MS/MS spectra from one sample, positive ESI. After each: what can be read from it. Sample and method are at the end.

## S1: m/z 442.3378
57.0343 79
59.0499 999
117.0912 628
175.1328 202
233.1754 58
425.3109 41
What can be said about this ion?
Likely PPG (7), CC(O)COC(C)COC(C)COC(C)COC(C)COC(C)COC(C)CO (C21H44O8, [M+NH4]+). Likely class: Organooxygen compounds. Retention time: 368 s.
Peak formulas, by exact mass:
425.3109 C21H45O8+ (loss of NH3)
233.1754 C12H25O4+
175.1328 C9H19O3+
117.0912 C6H13O2+
59.0499 C3H7O+
57.0343 C3H5O+
Structure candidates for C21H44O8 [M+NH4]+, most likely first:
PPG (7), CC(O)COC(C)COC(C)COC(C)COC(C)COC(C)COC(C)CO: 86%
CC(O)COCC(C)OCC(C)OCC(C)OCC(C)OCC(C)OCC(C)O: 3%
other: 11%

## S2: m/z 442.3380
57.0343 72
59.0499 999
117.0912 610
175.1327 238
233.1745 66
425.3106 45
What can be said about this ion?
Likely PPG (7), CC(O)COC(C)COC(C)COC(C)COC(C)COC(C)COC(C)CO (C21H44O8, [M+NH4]+). Likely class: Organooxygen compounds. Retention time: 370 s.
Peak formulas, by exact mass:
233.1745 C12H25O4+
175.1327 C9H19O3+
117.0912 C6H13O2+
59.0499 C3H7O+
57.0343 C3H5O+
Structure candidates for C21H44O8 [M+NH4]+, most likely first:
PPG (7), CC(O)COC(C)COC(C)COC(C)COC(C)COC(C)COC(C)CO: 86%
CC(O)COCC(C)OCC(C)OCC(C)OCC(C)OCC(C)OCC(C)O: 3%
other: 11%

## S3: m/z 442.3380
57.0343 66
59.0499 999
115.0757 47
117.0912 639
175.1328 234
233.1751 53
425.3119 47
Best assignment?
Likely PPG (7), CC(O)COC(C)COC(C)COC(C)COC(C)COC(C)COC(C)CO (C21H44O8, [M+NH4]+). Likely class: Organooxygen compounds. Retention time: 370 s.
Peak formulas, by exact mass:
425.3119 C21H45O8+ (loss of NH3)
233.1751 C12H25O4+
175.1328 C9H19O3+
117.0912 C6H13O2+
115.0757 C6H11O2+
59.0499 C3H7O+
57.0343 C3H5O+
Structure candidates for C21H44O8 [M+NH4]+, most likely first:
PPG (7), CC(O)COC(C)COC(C)COC(C)COC(C)COC(C)COC(C)CO: 86%
CC(O)COCC(C)OCC(C)OCC(C)OCC(C)OCC(C)OCC(C)O: 3%
other: 11%

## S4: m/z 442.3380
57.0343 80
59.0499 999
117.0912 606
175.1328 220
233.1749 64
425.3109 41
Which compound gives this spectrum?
Likely PPG (7), CC(O)COC(C)COC(C)COC(C)COC(C)COC(C)COC(C)CO (C21H44O8, [M+NH4]+). Likely class: Organooxygen compounds. Retention time: 371 s.
Peak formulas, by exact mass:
425.3109 C21H45O8+ (loss of NH3)
233.1749 C12H25O4+
175.1328 C9H19O3+
117.0912 C6H13O2+
59.0499 C3H7O+
57.0343 C3H5O+
Structure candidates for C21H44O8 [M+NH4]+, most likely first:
PPG (7), CC(O)COC(C)COC(C)COC(C)COC(C)COC(C)COC(C)CO: 86%
CC(O)COCC(C)OCC(C)OCC(C)OCC(C)OCC(C)OCC(C)O: 3%
other: 11%

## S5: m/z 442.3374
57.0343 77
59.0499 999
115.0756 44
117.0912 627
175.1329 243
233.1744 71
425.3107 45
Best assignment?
Likely PPG (7), CC(O)COC(C)COC(C)COC(C)COC(C)COC(C)COC(C)CO (C21H44O8, [M+NH4]+). Likely class: Organooxygen compounds. Retention time: 373 s.
Peak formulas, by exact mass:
425.3107 C21H45O8+ (loss of NH3)
233.1744 C12H25O4+
175.1329 C9H19O3+
117.0912 C6H13O2+
115.0756 C6H11O2+
59.0499 C3H7O+
57.0343 C3H5O+
Structure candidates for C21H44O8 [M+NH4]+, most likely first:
PPG (7), CC(O)COC(C)COC(C)COC(C)COC(C)COC(C)COC(C)CO: 86%
CC(O)COCC(C)OCC(C)OCC(C)OCC(C)OCC(C)OCC(C)O: 3%
other: 11%

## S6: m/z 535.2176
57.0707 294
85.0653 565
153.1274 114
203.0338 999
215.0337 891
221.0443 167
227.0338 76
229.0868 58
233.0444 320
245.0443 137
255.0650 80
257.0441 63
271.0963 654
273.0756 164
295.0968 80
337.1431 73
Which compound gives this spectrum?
Likely formula C27H34O11 ([M+H]+, ion C27H35O11+). Retention time: 373 s.
Peak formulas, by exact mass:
295.0968 C18H15O4+
273.0756 C15H13O5+
271.0963 C16H15O4+
255.0650 C15H11O4+
245.0443 C13H9O5+
233.0444 C12H9O5+
229.0868 C14H13O3+
227.0338 C13H7O4+
221.0443 C11H9O5+
215.0337 C12H7O4+
203.0338 C11H7O4+
153.1274 C10H17O+
85.0653 C5H9O+
57.0707 C4H9+

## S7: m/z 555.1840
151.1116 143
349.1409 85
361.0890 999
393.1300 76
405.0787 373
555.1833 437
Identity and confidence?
Likely formula C27H32O11 ([M+Na]+, ion C27H32NaO11+). Retention time: 373 s.

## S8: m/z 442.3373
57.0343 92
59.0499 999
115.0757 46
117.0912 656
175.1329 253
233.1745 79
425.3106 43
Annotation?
Likely PPG (7), CC(O)COC(C)COC(C)COC(C)COC(C)COC(C)COC(C)CO (C21H44O8, [M+NH4]+). Likely class: Organooxygen compounds. Retention time: 374 s.
Peak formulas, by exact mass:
233.1745 C12H25O4+
175.1329 C9H19O3+
117.0912 C6H13O2+
115.0757 C6H11O2+
59.0499 C3H7O+
57.0343 C3H5O+
Structure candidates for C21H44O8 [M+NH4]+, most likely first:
PPG (7), CC(O)COC(C)COC(C)COC(C)COC(C)COC(C)COC(C)CO: 86%
CC(O)COCC(C)OCC(C)OCC(C)OCC(C)OCC(C)OCC(C)O: 3%
other: 11%

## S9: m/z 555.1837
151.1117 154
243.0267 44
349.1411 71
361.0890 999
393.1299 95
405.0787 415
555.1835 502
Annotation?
Likely formula C27H32O11 ([M+Na]+, ion C27H32NaO11+). Retention time: 374 s.

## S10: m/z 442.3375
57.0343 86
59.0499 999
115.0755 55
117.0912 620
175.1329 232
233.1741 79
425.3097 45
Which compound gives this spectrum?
Likely PPG (7), CC(O)COC(C)COC(C)COC(C)COC(C)COC(C)COC(C)CO (C21H44O8, [M+NH4]+). Retention time: 375 s.
Peak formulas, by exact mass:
175.1329 C9H19O3+
117.0912 C6H13O2+
115.0755 C6H11O2+
59.0499 C3H7O+
57.0343 C3H5O+
Structure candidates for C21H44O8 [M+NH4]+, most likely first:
PPG (7), CC(O)COC(C)COC(C)COC(C)COC(C)COC(C)COC(C)CO: 86%
CC(O)COCC(C)OCC(C)OCC(C)OCC(C)OCC(C)OCC(C)O: 3%
other: 11%

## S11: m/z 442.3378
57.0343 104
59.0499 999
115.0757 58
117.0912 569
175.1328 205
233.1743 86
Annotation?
Likely PPG (7), CC(O)COC(C)COC(C)COC(C)COC(C)COC(C)COC(C)CO (C21H44O8, [M+NH4]+). Likely class: Organooxygen compounds. Retention time: 376 s.
Peak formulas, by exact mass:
175.1328 C9H19O3+
117.0912 C6H13O2+
115.0757 C6H11O2+
59.0499 C3H7O+
57.0343 C3H5O+
Structure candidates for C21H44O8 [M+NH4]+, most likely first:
PPG (7), CC(O)COC(C)COC(C)COC(C)COC(C)COC(C)COC(C)CO: 86%
CC(O)COCC(C)OCC(C)OCC(C)OCC(C)OCC(C)OCC(C)O: 3%
other: 11%

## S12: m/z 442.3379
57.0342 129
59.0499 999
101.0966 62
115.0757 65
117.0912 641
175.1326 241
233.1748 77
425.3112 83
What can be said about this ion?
Likely PPG (7), CC(O)COC(C)COC(C)COC(C)COC(C)COC(C)COC(C)CO (C21H44O8, [M+NH4]+). Likely class: Organooxygen compounds. Retention time: 376 s.
Peak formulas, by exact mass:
425.3112 C21H45O8+ (loss of NH3)
233.1748 C12H25O4+
175.1326 C9H19O3+
117.0912 C6H13O2+
115.0757 C6H11O2+
101.0966 C6H13O+
59.0499 C3H7O+
57.0342 C3H5O+
Structure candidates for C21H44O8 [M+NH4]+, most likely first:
PPG (7), CC(O)COC(C)COC(C)COC(C)COC(C)COC(C)COC(C)CO: 86%
CC(O)COCC(C)OCC(C)OCC(C)OCC(C)OCC(C)OCC(C)O: 3%
other: 11%

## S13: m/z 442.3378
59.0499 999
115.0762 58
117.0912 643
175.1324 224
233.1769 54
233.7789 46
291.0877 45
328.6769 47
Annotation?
Likely PPG (7), CC(O)COC(C)COC(C)COC(C)COC(C)COC(C)COC(C)CO (C21H44O8, [M+NH4]+). Retention time: 377 s.
Peak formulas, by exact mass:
175.1324 C9H19O3+
117.0912 C6H13O2+
115.0762 C6H11O2+
59.0499 C3H7O+
Structure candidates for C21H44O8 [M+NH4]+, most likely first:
PPG (7), CC(O)COC(C)COC(C)COC(C)COC(C)COC(C)COC(C)CO: 85%
CC(O)COCC(C)OCC(C)OCC(C)OCC(C)OCC(C)OCC(C)O: 3%
other: 12%

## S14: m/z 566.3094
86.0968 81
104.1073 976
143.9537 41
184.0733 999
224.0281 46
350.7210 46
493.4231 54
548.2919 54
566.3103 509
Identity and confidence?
Ion formula probably C26H49NO10P+. Retention time: 378 s.
Peak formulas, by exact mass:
566.3103 precursor
184.0733 C5H15NO4P+
104.1073 C5H14NO+
86.0968 C5H12N+

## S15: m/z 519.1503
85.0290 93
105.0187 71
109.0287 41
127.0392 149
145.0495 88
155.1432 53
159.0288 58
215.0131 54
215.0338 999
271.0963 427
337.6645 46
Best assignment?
Likely formula C25H26O12 ([M+H]+, ion C25H27O12+). Likely class: Coumarins and derivatives. Retention time: 384 s.
Peak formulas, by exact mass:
271.0963 C16H15O4+
215.0338 C12H7O4+
159.0288 C6H7O5+
155.1432 C10H19O+
145.0495 C6H9O4+
127.0392 C6H7O3+
109.0287 C6H5O2+
105.0187 C3H5O4+
85.0290 C4H5O2+
Structure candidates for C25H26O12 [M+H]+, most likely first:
CC(C)=CCc1c2occc2c(OC2OC(COC(=O)CC(=O)O)C(O)C(O)C2O)c2ccc(=O)oc12 (in silico): 15%
other: 85%

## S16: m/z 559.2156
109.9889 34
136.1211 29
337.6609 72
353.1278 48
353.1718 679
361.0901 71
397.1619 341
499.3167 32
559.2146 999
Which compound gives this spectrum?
Composition C27H36NaO11+; not identified further. Retention time: 385 s.

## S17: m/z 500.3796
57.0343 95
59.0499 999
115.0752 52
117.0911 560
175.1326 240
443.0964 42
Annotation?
Likely PPG (8), CC(O)COC(C)COC(C)COC(C)COC(C)COC(C)COC(C)COC(C)CO (C24H50O9, [M+NH4]+). Likely class: Organooxygen compounds. Retention time: 394 s.
Peak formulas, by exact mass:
175.1326 C9H19O3+
117.0911 C6H13O2+
115.0752 C6H11O2+
59.0499 C3H7O+
57.0343 C3H5O+
Structure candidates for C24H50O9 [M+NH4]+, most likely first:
PPG (8), CC(O)COC(C)COC(C)COC(C)COC(C)COC(C)COC(C)COC(C)CO: 72%
CC(O)COC(C)COC(C)COC(C)COCC(C)OCC(C)OCC(C)OCC(C)O: 6%
other: 22%

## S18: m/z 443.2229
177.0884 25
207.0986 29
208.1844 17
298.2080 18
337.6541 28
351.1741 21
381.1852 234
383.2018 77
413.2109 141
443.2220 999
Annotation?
Ion formula probably C16H32N6NaO7+. Retention time: 395 s.

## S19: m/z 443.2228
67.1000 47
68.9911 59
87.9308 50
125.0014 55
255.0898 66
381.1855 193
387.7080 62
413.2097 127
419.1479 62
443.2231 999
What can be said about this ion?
Composition C16H32N6NaO7+; not identified further. A better scan would help confirm this. Retention time: 395 s.

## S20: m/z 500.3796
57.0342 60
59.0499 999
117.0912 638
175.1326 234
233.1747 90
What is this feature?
Likely PPG (8), CC(O)COC(C)COC(C)COC(C)COC(C)COC(C)COC(C)COC(C)CO (C24H50O9, [M+NH4]+). Likely class: Organooxygen compounds. Retention time: 396 s.
Peak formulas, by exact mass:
233.1747 C12H25O4+
175.1326 C9H19O3+
117.0912 C6H13O2+
59.0499 C3H7O+
57.0342 C3H5O+
Structure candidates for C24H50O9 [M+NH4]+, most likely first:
PPG (8), CC(O)COC(C)COC(C)COC(C)COC(C)COC(C)COC(C)COC(C)CO: 72%
CC(O)COC(C)COC(C)COC(C)COCC(C)OCC(C)OCC(C)OCC(C)O: 6%
other: 22%

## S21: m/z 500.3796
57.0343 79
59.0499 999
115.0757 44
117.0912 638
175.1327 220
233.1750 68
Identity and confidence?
Likely PPG (8), CC(O)COC(C)COC(C)COC(C)COC(C)COC(C)COC(C)COC(C)CO (C24H50O9, [M+NH4]+). Likely class: Organooxygen compounds. Retention time: 397 s.
Peak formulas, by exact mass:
233.1750 C12H25O4+
175.1327 C9H19O3+
117.0912 C6H13O2+
115.0757 C6H11O2+
59.0499 C3H7O+
57.0343 C3H5O+
Structure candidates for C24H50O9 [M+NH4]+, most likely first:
PPG (8), CC(O)COC(C)COC(C)COC(C)COC(C)COC(C)COC(C)COC(C)CO: 72%
CC(O)COC(C)COC(C)COC(C)COCC(C)OCC(C)OCC(C)OCC(C)O: 6%
other: 22%

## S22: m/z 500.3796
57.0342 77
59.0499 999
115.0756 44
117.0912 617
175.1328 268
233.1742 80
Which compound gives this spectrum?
Likely PPG (8), CC(O)COC(C)COC(C)COC(C)COC(C)COC(C)COC(C)COC(C)CO (C24H50O9, [M+NH4]+). Likely class: Organooxygen compounds. Retention time: 398 s.
Peak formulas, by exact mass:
175.1328 C9H19O3+
117.0912 C6H13O2+
115.0756 C6H11O2+
59.0499 C3H7O+
57.0342 C3H5O+
Structure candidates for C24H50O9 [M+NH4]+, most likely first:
PPG (8), CC(O)COC(C)COC(C)COC(C)COC(C)COC(C)COC(C)COC(C)CO: 72%
CC(O)COC(C)COC(C)COC(C)COCC(C)OCC(C)OCC(C)OCC(C)O: 6%
other: 22%

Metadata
Organism: Ficus carica
Mass spectrometer: Orbitrap Fusion
Setting: botanical garden, adult live plants
Material: leaf
Title: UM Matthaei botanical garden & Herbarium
